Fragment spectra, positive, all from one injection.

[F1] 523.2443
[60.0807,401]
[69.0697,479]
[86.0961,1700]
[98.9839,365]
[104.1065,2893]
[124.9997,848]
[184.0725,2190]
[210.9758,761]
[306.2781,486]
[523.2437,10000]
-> Fragments with one fitting formula: 104.1065 C5H14NO+, 86.0961 C5H12N+, 69.0697 C5H9+, 60.0807 C3H10N+. Often a marker: 104.1065 (choline); isomers are possible. No confident formula. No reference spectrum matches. Observed at 8.5 min.

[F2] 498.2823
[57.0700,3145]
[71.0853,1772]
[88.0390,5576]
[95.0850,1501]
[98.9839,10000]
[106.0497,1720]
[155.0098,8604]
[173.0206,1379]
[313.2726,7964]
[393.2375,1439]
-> Tentatively the lipid LPS 16:0 (C22H44NO9P, [M+H]+). Estimated probability 0.60. Observed at 8.5 min.
Fragment ions: 57.0700 C4H9+; 71.0853 C5H11+; 88.0390 C3H6NO2+; 95.0850 C7H11+; 98.9839 H4O4P+; 106.0497 C3H8NO3+; 155.0098 C3H8O5P+; 173.0206 C3H10O6P+

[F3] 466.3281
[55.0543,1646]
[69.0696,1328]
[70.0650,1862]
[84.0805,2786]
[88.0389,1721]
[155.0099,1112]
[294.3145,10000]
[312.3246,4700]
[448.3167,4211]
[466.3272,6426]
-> Best ion formula, uncertain: C23H49NO6P+. This scan alone may not settle the call. Estimated probability 0.72. Observed at 8.5 min.
Fragment ions: 55.0543 C4H7+; 69.0696 C5H9+; 70.0650 C4H8N+; 84.0805 C5H10N+; 88.0389 C3H6NO2+; 155.0099 C3H8O5P+; 294.3145 C20H40N+; 466.3272 C23H49NO6P+ (precursor)

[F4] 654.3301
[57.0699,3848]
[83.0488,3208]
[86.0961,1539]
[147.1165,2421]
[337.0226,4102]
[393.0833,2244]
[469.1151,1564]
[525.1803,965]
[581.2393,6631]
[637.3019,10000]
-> Best ion formula, uncertain: C33H54NO8P2+. This scan alone may not settle the call. Observed at 8.5 min.

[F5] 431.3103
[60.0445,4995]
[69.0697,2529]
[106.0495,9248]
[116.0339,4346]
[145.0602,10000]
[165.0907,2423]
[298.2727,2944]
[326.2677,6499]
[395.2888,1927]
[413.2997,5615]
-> Losses from the precursor: H2O to 413.2997, 2 H2O to 395.2888. Fragments with one fitting formula: 145.0602 C5H9N2O3+, 116.0339 C4H6NO3+, 106.0495 C3H8NO3+, 69.0697 C5H9+, 60.0445 C2H6NO+. Formula candidates: C18H39N8O4+ (100% of fragment height). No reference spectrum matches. Observed at 8.5 min.

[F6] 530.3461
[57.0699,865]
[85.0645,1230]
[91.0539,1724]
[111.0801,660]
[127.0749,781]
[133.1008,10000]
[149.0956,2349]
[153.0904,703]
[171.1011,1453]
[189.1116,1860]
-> Likely formula C31H44O6 ([M+NH4]+, ion C31H48NO6+). This scan alone may not settle the call. Estimated probability 0.79. Observed at 8.4 min.
Fragment ions: 57.0699 C4H9+; 85.0645 C5H9O+; 91.0539 C7H7+; 111.0801 C7H11O+; 127.0749 C7H11O2+; 133.1008 C10H13+; 149.0956 C10H13O+; 153.0904 C9H13O2+; 171.1011 C9H15O3+; 189.1116 C9H17O4+

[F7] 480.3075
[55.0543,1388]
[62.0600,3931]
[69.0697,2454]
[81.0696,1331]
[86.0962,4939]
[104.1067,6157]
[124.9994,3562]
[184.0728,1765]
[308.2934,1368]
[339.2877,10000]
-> The ion is C23H47NO7P+. Class: Glycerophospholipids. Estimated probability 1.00. Observed at 8.4 min.
Fragment ions: 55.0543 C4H7+; 62.0600 C2H8NO+; 69.0697 C5H9+; 81.0696 C6H9+; 86.0962 C5H12N+; 104.1067 C5H14NO+; 124.9994 C2H6O4P+; 184.0728 C5H15NO4P+

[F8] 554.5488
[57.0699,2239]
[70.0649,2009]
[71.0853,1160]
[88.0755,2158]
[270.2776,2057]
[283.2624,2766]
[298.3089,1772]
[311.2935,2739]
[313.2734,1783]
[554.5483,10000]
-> Best ion formula, uncertain: C35H72NO3+. This scan alone may not settle the call. Estimated probability 0.85. Observed at 8.5 min.
Fragment ions: 57.0699 C4H9+; 71.0853 C5H11+; 283.2624 C18H35O2+; 311.2935 C20H39O2+; 313.2734 C19H37O3+; 554.5483 C35H72NO3+ (precursor)

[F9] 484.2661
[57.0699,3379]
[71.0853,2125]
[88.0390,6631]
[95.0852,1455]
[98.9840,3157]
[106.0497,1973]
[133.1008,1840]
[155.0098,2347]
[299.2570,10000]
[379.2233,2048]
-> Best ion formula, uncertain: C21H43NO9P+. This scan alone may not settle the call. Estimated probability 0.60. Observed at 8.5 min.
Fragment ions: 57.0699 C4H9+; 71.0853 C5H11+; 88.0390 C3H6NO2+; 95.0852 C7H11+; 98.9840 H4O4P+; 106.0497 C3H8NO3+; 133.1008 C10H13+; 155.0098 C3H8O5P+; 379.2233 C18H36O6P+

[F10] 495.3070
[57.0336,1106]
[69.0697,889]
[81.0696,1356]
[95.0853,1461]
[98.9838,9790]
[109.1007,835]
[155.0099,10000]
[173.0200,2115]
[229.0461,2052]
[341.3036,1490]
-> Likely formula C24H47O8P ([M+H]+, ion C24H48O8P+). Estimated probability 0.99. Observed at 8.5 min.
Fragment ions: 57.0336 C3H5O+; 69.0697 C5H9+; 81.0696 C6H9+; 95.0853 C7H11+; 98.9838 H4O4P+; 109.1007 C8H13+; 155.0099 C3H8O5P+

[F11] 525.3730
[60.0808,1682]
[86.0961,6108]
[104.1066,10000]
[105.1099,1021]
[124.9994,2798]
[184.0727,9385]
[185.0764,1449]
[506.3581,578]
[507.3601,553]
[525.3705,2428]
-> Best ion formula, uncertain: C26H55NO7P+. What was isolated is the M+1 isotope of that ion. Estimated probability 0.66. Observed at 8.4 min.

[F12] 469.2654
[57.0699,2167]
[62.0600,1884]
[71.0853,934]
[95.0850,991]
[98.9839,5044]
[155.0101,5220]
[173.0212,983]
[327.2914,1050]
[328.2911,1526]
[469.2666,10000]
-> Fragments with one fitting formula: 71.0853 C5H11+, 62.0600 C2H8NO+, 57.0699 C4H9+. No confident formula. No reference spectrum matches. Observed at 8.5 min.

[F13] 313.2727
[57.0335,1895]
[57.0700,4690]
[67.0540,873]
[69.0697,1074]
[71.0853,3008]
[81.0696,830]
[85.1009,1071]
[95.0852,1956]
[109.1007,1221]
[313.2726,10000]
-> Tentatively the lipid MG 16:0 (C19H38O4, [M+H-H2O]+). This scan alone may not settle the call. Estimated probability 0.52. Observed at 8.5 min.
Fragment ions: 57.0335 C3H5O+; 57.0700 C4H9+; 67.0540 C5H7+; 69.0697 C5H9+; 71.0853 C5H11+; 81.0696 C6H9+; 85.1009 C6H13+; 95.0852 C7H11+; 109.1007 C8H13+; 313.2726 C19H37O3+ (precursor)

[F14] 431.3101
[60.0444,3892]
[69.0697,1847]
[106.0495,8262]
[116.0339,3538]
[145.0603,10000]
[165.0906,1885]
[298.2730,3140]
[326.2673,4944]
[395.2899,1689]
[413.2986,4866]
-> Best ion formula, uncertain: C22H43N2O6+. This scan alone may not settle the call. Estimated probability 0.59. Observed at 8.4 min.
Fragment ions: 60.0444 C2H6NO+; 69.0697 C5H9+; 106.0495 C3H8NO3+; 116.0339 C4H6NO3+; 145.0603 C5H9N2O3+; 165.0906 C10H13O2+; 298.2730 C18H36NO2+; 395.2899 C22H39N2O4+ loss of 2 H2O
Ranked candidates for C22H42N2O6 [M+H]+: N-3-hydroxy-13-methyl-hexadecanoyl glycyl-serine, CC(C)CCCCCCCCCCCC(O)CC(=O)NCC(=O)NC(CO)C(=O)O: 0.20; other: 0.80

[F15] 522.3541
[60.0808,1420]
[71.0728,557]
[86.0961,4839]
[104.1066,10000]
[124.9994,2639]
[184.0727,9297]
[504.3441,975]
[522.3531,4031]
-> Best ion formula, uncertain: C26H53NO7P+. This scan alone may not settle the call. Estimated probability 0.76. Observed at 8.4 min.
Fragment ions: 60.0808 C3H10N+; 86.0961 C5H12N+; 104.1066 C5H14NO+; 124.9994 C2H6O4P+; 184.0727 C5H15NO4P+; 504.3441 C26H51NO6P+ loss of H2O; 522.3531 C26H53NO7P+ (precursor)

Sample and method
Organism: Mus musculus
Instrument: Q Exactive
Study design: Fecal metabolomes of mice made hyperglycemic with streptozotocin or given a sham vehicle, then treated with antibiotic. The study asks how hyperglycemia affects gut metabolome resilience to antibiotic treatment.
Material: feces
Strain: C57BL/6J
Method: Q Exactive
Data set: Hyperglycemic Gut Antibiotic Resilience
MassIVE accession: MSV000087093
